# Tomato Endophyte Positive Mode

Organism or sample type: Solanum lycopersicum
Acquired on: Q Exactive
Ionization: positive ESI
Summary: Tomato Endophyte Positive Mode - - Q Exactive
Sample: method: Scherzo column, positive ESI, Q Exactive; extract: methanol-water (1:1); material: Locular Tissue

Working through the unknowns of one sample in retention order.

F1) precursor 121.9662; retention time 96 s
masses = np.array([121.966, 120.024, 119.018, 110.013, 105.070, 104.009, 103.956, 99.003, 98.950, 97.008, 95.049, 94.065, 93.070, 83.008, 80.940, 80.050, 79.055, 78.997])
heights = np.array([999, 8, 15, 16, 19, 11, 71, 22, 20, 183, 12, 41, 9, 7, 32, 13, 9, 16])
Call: Losses from the precursor: H2O to 103.956. Formula: undetermined. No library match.

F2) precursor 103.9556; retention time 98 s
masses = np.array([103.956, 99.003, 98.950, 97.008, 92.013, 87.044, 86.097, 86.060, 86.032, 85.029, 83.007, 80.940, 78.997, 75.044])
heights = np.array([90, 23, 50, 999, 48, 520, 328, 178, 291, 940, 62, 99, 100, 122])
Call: Formula: undetermined. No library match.

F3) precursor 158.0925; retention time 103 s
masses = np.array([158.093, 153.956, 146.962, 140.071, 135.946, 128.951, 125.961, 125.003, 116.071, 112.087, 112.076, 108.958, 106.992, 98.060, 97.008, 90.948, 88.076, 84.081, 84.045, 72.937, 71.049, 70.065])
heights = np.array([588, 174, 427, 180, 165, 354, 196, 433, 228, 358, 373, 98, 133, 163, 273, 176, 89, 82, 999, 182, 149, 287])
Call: Likely formula C6H11N3O2 ([M+H]+, ion C6H12N3O2+).

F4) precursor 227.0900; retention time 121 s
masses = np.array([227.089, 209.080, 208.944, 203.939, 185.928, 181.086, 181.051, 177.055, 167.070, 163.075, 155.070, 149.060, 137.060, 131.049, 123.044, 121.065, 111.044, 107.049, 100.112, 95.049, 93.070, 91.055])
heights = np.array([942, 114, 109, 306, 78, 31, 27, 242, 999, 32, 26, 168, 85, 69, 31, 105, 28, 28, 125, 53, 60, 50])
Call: Losses from the precursor: H2O to 209.080. Fragments with one fitting formula: 121.065 C8H9O+, 95.049 C6H7O+, 93.070 C7H9+, 91.055 C7H7+. Formula: undetermined. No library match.

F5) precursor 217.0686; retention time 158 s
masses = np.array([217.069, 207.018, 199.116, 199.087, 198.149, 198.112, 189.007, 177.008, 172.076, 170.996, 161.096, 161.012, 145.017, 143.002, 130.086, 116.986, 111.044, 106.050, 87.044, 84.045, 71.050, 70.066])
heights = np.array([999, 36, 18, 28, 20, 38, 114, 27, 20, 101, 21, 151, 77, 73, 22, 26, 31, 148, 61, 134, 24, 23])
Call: Fragments with one fitting formula: 106.050 C3H8NO3+, 87.044 C4H7O2+, 84.045 C4H6NO+, 71.050 C4H7O+, 70.066 C4H8N+. Possible markers: 84.045 (glutamate or glutamine fragment). Formula: undetermined. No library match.

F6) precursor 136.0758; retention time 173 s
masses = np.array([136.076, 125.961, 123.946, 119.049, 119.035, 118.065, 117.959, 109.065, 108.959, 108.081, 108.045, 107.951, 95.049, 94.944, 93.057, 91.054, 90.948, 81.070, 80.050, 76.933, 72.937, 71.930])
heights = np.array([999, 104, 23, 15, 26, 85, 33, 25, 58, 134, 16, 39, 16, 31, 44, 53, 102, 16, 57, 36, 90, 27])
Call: Ion formula C8H10NO+; adduct and structure open.

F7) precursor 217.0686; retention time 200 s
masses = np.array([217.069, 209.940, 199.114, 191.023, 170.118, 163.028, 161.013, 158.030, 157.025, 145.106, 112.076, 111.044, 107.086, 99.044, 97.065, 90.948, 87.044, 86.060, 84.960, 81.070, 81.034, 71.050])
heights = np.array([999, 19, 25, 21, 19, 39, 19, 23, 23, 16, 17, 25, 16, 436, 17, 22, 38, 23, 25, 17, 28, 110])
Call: Fragments with one fitting formula: 87.044 C4H7O2+, 86.060 C4H8NO+, 81.034 C5H5O+, 71.050 C4H7O+. Formula: undetermined. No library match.

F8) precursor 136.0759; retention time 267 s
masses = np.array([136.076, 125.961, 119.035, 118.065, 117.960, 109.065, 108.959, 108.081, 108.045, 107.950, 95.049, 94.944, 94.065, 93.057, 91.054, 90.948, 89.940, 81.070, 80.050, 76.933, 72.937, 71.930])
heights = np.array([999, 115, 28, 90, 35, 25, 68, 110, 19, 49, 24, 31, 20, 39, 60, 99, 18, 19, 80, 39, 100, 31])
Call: Ion formula C8H10NO+; adduct and structure open.

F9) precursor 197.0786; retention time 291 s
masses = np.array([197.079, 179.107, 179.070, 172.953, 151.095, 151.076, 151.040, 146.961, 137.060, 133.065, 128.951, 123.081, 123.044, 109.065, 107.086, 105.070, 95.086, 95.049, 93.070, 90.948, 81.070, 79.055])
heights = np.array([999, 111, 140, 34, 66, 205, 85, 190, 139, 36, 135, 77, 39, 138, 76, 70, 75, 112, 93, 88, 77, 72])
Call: Best ion formula, uncertain: C8H14NaO4+. This scan alone may not settle the call.

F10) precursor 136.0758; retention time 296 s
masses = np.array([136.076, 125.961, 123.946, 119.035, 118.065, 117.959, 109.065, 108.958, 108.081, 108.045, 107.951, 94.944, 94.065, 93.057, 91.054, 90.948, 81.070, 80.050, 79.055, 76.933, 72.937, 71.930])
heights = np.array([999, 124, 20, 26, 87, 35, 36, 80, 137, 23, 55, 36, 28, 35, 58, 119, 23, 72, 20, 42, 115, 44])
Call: Ion formula C8H10NO+; adduct and structure open.

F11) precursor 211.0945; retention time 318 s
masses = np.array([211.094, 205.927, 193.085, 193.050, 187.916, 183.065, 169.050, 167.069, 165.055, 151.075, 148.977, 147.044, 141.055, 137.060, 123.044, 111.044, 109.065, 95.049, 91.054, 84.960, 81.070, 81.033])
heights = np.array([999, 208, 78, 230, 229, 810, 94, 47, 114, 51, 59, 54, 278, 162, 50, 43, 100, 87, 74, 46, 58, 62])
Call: Best ion formula, uncertain: C9H16NaO4+. This spectrum alone may not be enough to confirm it.

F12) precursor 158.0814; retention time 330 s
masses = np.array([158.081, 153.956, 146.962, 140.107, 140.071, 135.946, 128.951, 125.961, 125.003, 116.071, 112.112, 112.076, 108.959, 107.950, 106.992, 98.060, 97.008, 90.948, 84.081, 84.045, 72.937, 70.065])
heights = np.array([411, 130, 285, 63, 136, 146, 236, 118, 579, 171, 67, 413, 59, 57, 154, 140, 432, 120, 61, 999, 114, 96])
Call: Ion formula C7H12NO3+; adduct and structure open.

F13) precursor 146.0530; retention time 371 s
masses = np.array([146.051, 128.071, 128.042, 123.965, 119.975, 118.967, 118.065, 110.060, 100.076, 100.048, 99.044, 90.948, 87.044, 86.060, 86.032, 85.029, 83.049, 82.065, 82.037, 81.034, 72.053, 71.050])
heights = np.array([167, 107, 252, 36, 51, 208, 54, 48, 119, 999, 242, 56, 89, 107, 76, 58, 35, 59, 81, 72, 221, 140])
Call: Ion formula C6H9O4+; adduct and structure open. The selected precursor is its M+1 isotope peak.

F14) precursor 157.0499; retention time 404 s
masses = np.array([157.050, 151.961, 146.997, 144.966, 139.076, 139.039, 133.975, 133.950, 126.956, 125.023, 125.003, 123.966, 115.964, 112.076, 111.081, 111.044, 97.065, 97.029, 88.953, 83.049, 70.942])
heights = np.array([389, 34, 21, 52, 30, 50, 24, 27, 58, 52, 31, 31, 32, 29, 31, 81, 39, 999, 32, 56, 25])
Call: Best ion formula, uncertain: C7H9O4+. Another ion of the same compound would help confirm this. (p = 0.76).
Fragment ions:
- 157.050 = C7H9O4+ precursor
- 139.039 = C7H7O3+ loss of H2O
- 125.023 = C6H5O3+ loss of CH4O
- 111.044 = C6H7O2+ loss of CH2O2
- 97.029 = C5H5O2+ loss of C2H4O2
- 83.049 = C5H7O+ loss of C2H2O3

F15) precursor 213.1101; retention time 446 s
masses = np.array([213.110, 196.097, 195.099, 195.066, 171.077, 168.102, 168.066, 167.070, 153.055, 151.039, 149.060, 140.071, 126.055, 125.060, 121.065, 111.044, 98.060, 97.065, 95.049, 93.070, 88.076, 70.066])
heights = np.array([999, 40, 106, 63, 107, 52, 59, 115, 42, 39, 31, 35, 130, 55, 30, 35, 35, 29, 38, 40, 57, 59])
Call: Losses from the precursor: H2O to 195.099. Fragments with one fitting formula: 171.077 C7H11N2O3+, 168.066 C8H10NO3+, 153.055 C8H9O3+, 140.071 C7H10NO2+, 111.044 C6H7O2+, 88.076 C4H10NO+, 70.066 C4H8N+. Possible markers: 70.066 (proline immonium). Formula: undetermined. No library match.

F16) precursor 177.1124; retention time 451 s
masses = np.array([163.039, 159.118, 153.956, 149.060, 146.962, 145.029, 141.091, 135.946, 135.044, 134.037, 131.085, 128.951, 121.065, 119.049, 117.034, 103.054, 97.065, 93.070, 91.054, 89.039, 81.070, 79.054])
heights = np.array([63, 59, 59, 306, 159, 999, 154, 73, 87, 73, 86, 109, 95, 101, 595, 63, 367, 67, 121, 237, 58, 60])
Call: Likely formula C8H16O4 ([M+H]+, ion C8H17O4+). Much of the strong signal is not assigned to this ion.

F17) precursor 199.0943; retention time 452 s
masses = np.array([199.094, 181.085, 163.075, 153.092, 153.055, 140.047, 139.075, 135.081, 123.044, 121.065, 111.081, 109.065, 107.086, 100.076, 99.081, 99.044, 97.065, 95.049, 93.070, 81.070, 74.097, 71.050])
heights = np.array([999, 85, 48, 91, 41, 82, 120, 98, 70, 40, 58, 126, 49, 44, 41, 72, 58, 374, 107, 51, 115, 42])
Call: Likely formula C8H16O4 ([M+Na]+, ion C8H16NaO4+). Another ion of the same compound would help confirm this. (p = 0.71).
Fragment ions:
- 199.094 = C8H16NaO4+ precursor
- 139.075 = C8H11O2+ loss of H5NaO2
- 121.065 = C8H9O+ loss of H7NaO3
- 111.081 = C7H11O+ loss of CH5NaO3
- 109.065 = C7H9O+ loss of CH7NaO3
- 107.086 = C8H11+ loss of H5NaO4
- 99.081 = C6H11O+ loss of C2H5NaO3
- 99.044 = C5H7O2+ loss of C3H9NaO2
- 97.065 = C6H9O+ loss of C2H7NaO3
- 95.049 = C6H7O+ loss of C2H9NaO3
- 93.070 = C7H9+ loss of CH7NaO4
- 81.070 = C6H9+ loss of C2H7NaO4
- 71.050 = C4H7O+ loss of C4H9NaO3

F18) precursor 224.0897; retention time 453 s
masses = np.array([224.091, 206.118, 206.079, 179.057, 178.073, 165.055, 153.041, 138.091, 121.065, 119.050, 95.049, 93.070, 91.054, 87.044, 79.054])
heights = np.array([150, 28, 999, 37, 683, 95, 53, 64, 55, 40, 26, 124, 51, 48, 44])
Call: [M+Na]+ of C9H15NO4, probably 4-(4-oxopentanoylamino)butanoic acid, CC(=O)CCC(=O)NCCCC(=O)O. Another ion of the same compound would help confirm this. (p = 0.70).
Fragment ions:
- 224.091 = C9H15NNaO4+ precursor
- 206.079 = C9H13NNaO3+ loss of H2O
- 165.055 = C9H9O3+ loss of H6NNaO
- 138.091 = C8H12NO+ loss of CH3NaO3
- 121.065 = C8H9O+ loss of CH6NNaO3
- 119.050 = C8H7O+ loss of CH8NNaO3
- 93.070 = C7H9+ loss of C2H6NNaO4
- 91.054 = C7H7+ loss of C2H8NNaO4
- 87.044 = C4H7O2+ loss of C5H8NNaO2
- 79.054 = C6H7+ loss of C3H8NNaO4

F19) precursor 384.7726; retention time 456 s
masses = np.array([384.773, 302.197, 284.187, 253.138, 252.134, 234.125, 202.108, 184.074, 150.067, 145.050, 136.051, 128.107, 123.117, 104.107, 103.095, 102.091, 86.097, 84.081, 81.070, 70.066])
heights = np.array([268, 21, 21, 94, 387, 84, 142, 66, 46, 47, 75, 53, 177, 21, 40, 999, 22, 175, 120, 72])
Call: Fragments with one fitting formula: 128.107 C7H14NO+, 123.117 C9H15+, 102.091 C5H12NO+, 84.081 C5H10N+, 81.070 C6H9+, 70.066 C4H8N+. Possible markers: 84.081 (lysine or pipecolate immonium). Formula: undetermined. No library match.

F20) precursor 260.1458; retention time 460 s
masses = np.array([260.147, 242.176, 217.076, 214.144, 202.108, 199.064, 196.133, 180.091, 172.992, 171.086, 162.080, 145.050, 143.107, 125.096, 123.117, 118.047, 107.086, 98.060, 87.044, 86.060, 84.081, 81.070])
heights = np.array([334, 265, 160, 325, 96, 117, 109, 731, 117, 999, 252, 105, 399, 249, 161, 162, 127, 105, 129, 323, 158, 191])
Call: Fragments with one fitting formula: 123.117 C9H15+, 107.086 C8H11+, 84.081 C5H10N+, 81.070 C6H9+. Possible markers: 84.081 (lysine or pipecolate immonium). Formula: undetermined. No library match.

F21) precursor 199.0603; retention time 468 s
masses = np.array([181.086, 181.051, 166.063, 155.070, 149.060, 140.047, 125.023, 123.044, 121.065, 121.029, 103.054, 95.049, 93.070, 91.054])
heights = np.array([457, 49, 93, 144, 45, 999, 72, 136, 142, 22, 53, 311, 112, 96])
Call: Likely Syringic acid, COc1cc(C(=O)O)cc(OC)c1O or a close isomer (C9H10O5, [M+H]+). (p = 0.75).
Fragment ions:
- 155.070 = C8H11O3+ loss of CO2
- 140.047 = C7H8O3+•
- 125.023 = C6H5O3+ loss of C3H6O2
- 123.044 = C7H7O2+ loss of C2H4O3
- 121.065 = C8H9O+ loss of CH2O4
- 103.054 = C8H7+ loss of CH4O5
- 95.049 = C6H7O+ loss of C3H4O4
- 93.070 = C7H9+ loss of C2H2O5
- 91.054 = C7H7+ loss of C2H4O5
Possible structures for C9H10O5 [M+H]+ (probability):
- Syringic acid, COc1cc(C(=O)O)cc(OC)c1O (0.39)
- something else (0.61)

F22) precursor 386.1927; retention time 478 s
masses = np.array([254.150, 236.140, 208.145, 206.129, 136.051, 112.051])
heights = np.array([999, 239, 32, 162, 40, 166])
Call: [M+H]+ of C17H27N3O7; a weak lead is CCCCC(CC)C(=O)ONc1ccn(C2OC(CO)C(O)C2O)c(=O)n1 or something close to it. Likely class: Pyrimidine nucleosides. (p = 0.50).
Fragment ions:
- 254.150 = C12H20N3O3+ loss of C5H8O4
- 236.140 = C12H18N3O2+ loss of C5H10O5
- 206.129 = C11H16N3O+ loss of C6H12O6
- 112.051 = C4H6N3O+
